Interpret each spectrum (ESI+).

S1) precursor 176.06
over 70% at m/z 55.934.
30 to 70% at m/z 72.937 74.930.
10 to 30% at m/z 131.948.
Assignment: Reads as inorganic or metal-containing ion. A better scan would help confirm this. Confidence 0.78. It comes off at 9.5 min.

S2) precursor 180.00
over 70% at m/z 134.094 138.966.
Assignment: Reads as inorganic or metal-containing ion. A better scan would help confirm this. Confidence 0.78. It comes off at 9.6 min.

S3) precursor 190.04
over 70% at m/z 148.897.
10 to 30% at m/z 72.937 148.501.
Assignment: Reads as inorganic or metal-containing ion. A better scan would help confirm this. Confidence 0.78. It comes off at 9.5 min.

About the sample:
Mass spectrometer: ABI Sciex 5600 TripleTOF
Preparation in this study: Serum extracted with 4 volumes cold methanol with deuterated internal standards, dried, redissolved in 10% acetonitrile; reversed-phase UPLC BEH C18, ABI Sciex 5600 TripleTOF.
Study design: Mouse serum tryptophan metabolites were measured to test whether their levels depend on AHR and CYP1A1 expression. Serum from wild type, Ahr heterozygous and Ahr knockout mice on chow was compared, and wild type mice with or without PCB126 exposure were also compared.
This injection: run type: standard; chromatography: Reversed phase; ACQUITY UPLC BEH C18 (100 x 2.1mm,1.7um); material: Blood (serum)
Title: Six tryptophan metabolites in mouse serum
